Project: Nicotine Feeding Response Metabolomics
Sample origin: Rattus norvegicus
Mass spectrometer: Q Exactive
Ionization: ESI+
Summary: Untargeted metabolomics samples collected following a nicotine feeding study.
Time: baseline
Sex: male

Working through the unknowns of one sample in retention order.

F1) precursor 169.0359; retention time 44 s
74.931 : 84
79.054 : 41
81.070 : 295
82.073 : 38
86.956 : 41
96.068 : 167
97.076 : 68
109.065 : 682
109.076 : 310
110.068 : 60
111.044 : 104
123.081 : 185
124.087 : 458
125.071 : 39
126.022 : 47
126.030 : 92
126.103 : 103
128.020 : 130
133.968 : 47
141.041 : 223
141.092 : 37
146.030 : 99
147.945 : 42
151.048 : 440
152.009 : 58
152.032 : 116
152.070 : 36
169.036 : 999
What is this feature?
Ion formula C5H5N4O3+; adduct and structure open. A better scan would help confirm this. Much of the strong signal is not assigned to this ion.

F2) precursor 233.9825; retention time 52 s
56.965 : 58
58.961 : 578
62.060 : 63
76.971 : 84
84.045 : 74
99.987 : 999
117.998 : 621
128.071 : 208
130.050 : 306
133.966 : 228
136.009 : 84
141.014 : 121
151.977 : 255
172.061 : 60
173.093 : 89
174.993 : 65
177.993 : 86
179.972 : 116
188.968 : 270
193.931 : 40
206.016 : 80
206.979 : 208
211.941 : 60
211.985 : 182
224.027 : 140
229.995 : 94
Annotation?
No annotation.

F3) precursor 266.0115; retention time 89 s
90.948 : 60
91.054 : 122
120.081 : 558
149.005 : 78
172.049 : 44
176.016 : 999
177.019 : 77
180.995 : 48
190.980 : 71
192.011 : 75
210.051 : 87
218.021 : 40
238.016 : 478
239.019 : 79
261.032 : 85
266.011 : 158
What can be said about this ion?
Losses from the precursor: CO to 238.016. Low-mass fragments fit 91.054 C7H7+.

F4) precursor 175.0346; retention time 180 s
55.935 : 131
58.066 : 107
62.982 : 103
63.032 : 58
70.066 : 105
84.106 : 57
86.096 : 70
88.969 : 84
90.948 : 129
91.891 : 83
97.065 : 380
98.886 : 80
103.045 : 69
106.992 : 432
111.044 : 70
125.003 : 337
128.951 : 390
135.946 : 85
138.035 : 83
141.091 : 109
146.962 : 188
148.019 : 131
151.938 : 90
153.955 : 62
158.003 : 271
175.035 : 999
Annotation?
Not annotated.

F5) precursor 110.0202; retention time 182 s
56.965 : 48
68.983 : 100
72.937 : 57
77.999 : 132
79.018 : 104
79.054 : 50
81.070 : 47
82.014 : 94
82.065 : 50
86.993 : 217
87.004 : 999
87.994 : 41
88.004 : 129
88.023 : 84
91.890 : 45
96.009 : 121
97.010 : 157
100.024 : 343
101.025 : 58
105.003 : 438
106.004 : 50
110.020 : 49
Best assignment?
Reads as magnesium adduct ion (MgC2H4N3O+). Estimated probability 0.65.

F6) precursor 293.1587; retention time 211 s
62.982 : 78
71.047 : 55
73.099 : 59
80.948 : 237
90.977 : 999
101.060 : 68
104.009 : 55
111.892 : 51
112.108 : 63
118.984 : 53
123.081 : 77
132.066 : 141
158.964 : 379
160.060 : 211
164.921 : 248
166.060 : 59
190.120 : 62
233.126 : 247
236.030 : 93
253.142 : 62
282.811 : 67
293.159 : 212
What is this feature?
Low-mass fragments fit 132.066 C5H10NO3+, 123.081 C8H11O+, 101.060 C5H9O2+.

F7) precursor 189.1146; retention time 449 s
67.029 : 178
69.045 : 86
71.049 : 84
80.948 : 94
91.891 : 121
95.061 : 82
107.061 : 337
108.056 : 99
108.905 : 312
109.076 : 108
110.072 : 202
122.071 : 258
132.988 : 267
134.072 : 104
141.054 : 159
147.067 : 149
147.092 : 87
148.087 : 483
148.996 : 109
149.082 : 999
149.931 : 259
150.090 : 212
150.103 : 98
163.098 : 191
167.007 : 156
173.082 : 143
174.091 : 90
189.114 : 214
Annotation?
Losses from the precursor: C3H6 to 147.067. Low-mass fragments fit 173.082 C9H9N4+, 149.082 C7H9N4+, 147.092 C9H11N2+, 147.067 C7H7N4+, 122.071 C6H8N3+, 110.072 C5H8N3+, 109.076 C6H9N2+, 108.056 C5H6N3+, 107.061 C6H7N2+, 95.061 C5H7N2+, 69.045 C3H5N2+, 67.029 C3H3N2+. Often a marker: 110.072 (histidine immonium); isomers are possible. Ranked ion formulas (unconfirmed): C10H13N4+ 0.18.

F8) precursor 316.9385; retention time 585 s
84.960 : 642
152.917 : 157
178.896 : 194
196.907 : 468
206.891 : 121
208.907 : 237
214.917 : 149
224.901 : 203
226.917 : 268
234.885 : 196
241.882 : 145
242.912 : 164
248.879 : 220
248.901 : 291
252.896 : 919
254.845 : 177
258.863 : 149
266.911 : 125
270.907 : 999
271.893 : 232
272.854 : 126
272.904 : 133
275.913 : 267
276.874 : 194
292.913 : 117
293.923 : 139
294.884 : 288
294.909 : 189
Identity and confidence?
Likely inorganic or metal-containing ion. Estimated probability 0.80.
